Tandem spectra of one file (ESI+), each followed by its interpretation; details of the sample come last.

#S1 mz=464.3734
major [>25%]: 46.066 [C2H8N+] 57.070 [C4H9+]
minor [<25%]: 74.098 149.022 343.011 366.800 376.327 399.860 418.325
Annotation?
Ion formula probably C28H50NO4+.

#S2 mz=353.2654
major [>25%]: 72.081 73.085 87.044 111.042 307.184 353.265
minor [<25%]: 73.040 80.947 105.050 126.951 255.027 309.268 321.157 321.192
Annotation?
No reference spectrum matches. No confident formula. Small ions: 87.044 C4H7O2+, 73.040 C2H5N2O+, 72.081 C4H10N+.

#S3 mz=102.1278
major [>25%]: 46.066 [C2H8N+ loss of C4H8] 58.066 [C3H8N+ loss of C3H8] 74.097 [C4H12N+ loss of C2H4] 102.127 [C6H16N+ (precursor)]
minor [<25%]: 41.039 [C3H5+ loss of C3H11N] 44.050 [C2H6N+ loss of C4H10] 46.029 57.070 [C4H9+ loss of C2H7N] 72.081 [C4H10N+ loss of C2H6]
Best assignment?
[M+H]+ of C6H15N, probably Triethylamine, CCN(CC)CC. Class: Organonitrogen compounds.
Structure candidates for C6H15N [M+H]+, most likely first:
- Triethylamine, CCN(CC)CC, p=80%
- other, p=20%

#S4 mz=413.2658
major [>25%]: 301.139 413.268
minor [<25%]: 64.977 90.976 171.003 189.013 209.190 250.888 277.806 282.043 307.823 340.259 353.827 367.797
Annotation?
Tentatively Dioctyl Phthalate, CCCCCCCCOC(=O)c1ccccc1C(=O)OCCCCCCCC or a related isomer (C24H38O4, [M+Na]+).

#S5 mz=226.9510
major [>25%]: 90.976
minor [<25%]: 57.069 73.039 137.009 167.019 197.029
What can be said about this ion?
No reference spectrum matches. No confident formula.

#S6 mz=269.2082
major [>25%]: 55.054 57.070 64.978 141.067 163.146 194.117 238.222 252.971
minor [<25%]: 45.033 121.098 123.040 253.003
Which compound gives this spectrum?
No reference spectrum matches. No confident formula. Small ions: 57.070 C4H9+, 55.054 C4H7+, 45.033 C2H5O+.

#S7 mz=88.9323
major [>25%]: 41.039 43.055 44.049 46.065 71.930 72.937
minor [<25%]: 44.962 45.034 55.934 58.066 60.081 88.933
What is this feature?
Reads as iron adduct ion (FeHO2+).

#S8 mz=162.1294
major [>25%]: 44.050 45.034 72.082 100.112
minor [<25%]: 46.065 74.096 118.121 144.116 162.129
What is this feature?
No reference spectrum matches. No confident formula. Small ions: 100.112 C6H14N+, 74.096 C4H12N+, 46.065 C2H8N+, 44.050 C2H6N+.

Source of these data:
Organism: Homo sapiens
Acquired on: 6545 Q-TOF LC/MS
Project: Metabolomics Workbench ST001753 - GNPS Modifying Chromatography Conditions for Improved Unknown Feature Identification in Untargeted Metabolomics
Keywords: GNPS
